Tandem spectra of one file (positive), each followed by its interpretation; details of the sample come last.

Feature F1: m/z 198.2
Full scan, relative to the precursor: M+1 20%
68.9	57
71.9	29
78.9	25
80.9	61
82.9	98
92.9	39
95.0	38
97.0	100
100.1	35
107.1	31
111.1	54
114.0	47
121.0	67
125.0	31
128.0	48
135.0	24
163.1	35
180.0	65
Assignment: Ion formula probably C12H24NO+. The call may need more than this one scan. RT = 61.4 min Collision energy 35.

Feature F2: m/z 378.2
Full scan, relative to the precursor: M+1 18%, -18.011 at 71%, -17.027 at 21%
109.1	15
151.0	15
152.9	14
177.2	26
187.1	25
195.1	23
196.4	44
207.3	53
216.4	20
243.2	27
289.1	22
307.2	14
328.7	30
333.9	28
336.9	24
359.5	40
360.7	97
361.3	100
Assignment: Ion formula probably C18H36NO7+. The call may need more than this one scan. RT = 59.1 min Collision energy 35.

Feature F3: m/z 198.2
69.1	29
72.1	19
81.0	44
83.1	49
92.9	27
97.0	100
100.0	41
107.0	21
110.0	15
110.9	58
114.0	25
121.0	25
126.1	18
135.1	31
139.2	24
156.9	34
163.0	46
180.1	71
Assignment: Ion formula probably C12H24NO+. The call may need more than this one scan. RT = 62.6 min Collision energy 35.

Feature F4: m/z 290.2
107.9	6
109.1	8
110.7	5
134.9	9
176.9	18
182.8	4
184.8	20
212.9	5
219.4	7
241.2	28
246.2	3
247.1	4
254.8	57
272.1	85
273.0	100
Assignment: Ion formula probably C14H28NO5+. The call may need more than this one scan. RT = 55.8 min Collision energy 35.

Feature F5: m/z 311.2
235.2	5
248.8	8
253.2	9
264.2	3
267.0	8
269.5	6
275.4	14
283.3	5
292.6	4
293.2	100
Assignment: Ion formula probably C18H31O4+. The call may need more than this one scan. RT = 61.2 min Collision energy 35.

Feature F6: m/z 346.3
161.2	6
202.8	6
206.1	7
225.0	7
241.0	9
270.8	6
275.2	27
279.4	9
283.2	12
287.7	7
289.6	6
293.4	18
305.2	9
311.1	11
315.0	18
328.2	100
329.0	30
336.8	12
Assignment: Ion formula probably C18H36NO5+. The call may need more than this one scan. Confidence 0.80. RT = 61.8 min Collision energy 35.

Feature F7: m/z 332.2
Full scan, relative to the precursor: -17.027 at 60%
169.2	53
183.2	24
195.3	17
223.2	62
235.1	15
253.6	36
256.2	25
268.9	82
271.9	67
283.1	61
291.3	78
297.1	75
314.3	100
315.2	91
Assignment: Ion formula probably C16H30NO6+. The call may need more than this one scan. RT = 55.0 min Collision energy 35.

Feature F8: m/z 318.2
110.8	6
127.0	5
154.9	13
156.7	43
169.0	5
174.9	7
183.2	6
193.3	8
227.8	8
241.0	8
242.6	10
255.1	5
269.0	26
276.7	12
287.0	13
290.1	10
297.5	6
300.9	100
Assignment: Ion formula probably C15H28NO6+. The call may need more than this one scan. RT = 58.1 min Collision energy 35.

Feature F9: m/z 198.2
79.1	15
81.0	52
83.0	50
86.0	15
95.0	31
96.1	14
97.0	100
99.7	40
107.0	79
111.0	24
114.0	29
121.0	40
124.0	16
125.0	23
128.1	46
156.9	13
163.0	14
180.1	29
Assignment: Ion formula probably C12H24NO+. The call may need more than this one scan. RT = 62.2 min Collision energy 35.

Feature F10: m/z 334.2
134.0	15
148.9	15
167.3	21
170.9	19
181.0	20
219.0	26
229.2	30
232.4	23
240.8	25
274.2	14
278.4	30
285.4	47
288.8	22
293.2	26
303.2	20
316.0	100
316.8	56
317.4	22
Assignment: Ion formula probably C15H28NO7+. The call may need more than this one scan. RT = 62.5 min Collision energy 35.

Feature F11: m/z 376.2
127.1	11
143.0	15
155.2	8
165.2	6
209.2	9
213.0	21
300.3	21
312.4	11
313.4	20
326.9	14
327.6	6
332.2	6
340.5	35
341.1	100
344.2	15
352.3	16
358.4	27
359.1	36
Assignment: Ion formula probably C18H34NO7+. The call may need more than this one scan. RT = 56.6 min Collision energy 35.

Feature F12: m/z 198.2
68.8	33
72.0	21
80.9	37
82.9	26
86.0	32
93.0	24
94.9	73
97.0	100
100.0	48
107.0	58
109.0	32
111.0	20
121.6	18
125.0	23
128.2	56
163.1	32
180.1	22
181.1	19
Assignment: Ion formula probably C12H24NO+. The call may need more than this one scan. RT = 56.5 min Collision energy 35.

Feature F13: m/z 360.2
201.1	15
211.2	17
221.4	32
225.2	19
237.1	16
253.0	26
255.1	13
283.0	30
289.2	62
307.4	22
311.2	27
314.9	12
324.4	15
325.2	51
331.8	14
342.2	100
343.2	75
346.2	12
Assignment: Ion formula probably C18H34NO6+. The call may need more than this one scan. RT = 59.8 min Collision energy 35.

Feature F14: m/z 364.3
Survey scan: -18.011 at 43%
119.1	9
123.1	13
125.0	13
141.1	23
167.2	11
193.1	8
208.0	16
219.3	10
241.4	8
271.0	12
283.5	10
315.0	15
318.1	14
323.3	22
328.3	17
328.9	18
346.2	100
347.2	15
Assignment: Ion formula probably C18H38NO6+. The call may need more than this one scan. RT = 61.4 min Collision energy 35.

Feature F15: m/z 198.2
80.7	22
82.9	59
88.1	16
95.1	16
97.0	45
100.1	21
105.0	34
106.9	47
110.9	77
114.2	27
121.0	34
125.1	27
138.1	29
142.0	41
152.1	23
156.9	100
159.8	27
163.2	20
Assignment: Ion formula probably C12H24NO+. The call may need more than this one scan. RT = 60.1 min Collision energy 35.

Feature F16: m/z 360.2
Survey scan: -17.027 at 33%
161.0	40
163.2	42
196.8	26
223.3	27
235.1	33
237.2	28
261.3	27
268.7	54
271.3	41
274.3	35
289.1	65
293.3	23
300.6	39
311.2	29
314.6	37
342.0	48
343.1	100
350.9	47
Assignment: Ion formula probably C18H34NO6+. The call may need more than this one scan. RT = 58.4 min Collision energy 35.

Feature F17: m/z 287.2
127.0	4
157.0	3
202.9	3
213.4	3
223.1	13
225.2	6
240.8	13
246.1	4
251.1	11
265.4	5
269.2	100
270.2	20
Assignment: Ion formula probably C16H31O4+. The call may need more than this one scan. RT = 55.7 min Collision energy 35.

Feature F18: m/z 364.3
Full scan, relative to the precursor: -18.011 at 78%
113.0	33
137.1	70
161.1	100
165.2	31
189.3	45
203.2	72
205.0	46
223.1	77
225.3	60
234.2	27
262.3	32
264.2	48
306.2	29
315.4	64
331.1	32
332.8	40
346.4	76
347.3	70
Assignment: Ion formula probably C18H38NO6+. The call may need more than this one scan. RT = 62.4 min Collision energy 35.

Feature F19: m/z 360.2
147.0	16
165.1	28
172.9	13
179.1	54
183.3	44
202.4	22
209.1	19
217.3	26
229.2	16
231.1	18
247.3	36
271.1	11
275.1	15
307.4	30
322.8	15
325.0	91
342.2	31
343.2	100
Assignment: Ion formula probably C18H34NO6+. The call may need more than this one scan. The spectrum may be mixed. RT = 59.0 min Collision energy 35.

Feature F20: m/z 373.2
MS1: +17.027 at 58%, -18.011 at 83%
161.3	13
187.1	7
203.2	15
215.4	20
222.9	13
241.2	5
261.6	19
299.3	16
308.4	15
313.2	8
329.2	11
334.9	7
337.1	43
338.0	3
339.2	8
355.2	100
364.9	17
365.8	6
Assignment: Ion formula probably C23H33O4+. The call may need more than this one scan. RT = 61.1 min Collision energy 35.

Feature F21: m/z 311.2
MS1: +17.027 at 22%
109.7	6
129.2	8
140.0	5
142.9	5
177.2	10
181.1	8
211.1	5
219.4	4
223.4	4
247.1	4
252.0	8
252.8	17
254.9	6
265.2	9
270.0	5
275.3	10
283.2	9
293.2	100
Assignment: Ion formula probably C18H31O4+. The call may need more than this one scan. RT = 62.3 min Collision energy 35.

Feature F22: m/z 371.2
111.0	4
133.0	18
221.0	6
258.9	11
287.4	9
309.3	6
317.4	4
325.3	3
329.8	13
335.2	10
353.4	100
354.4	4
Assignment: Ion formula probably C16H35O9+. The call may need more than this one scan. RT = 55.4 min Collision energy 35.

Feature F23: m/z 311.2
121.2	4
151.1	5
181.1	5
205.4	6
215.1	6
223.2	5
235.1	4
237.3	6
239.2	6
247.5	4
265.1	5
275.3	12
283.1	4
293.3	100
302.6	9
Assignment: Ion formula probably C18H31O4+. The call may need more than this one scan. RT = 59.4 min Collision energy 35.

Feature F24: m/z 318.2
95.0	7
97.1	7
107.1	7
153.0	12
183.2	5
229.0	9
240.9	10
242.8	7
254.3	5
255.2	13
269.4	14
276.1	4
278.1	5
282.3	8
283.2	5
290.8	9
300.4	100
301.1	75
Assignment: Ion formula probably C15H28NO6+. The call may need more than this one scan. The spectrum may be mixed. RT = 58.5 min Collision energy 35.

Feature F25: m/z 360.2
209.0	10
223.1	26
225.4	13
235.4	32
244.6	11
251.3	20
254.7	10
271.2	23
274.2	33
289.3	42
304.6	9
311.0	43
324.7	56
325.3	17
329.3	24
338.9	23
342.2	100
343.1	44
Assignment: Ion formula probably C18H34NO6+. The call may need more than this one scan. The spectrum may be mixed. RT = 61.7 min Collision energy 35.

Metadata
MS platform: LTQ-FT (Thermo Fisher Scientific)
This injection: blank or medium control
Dataset: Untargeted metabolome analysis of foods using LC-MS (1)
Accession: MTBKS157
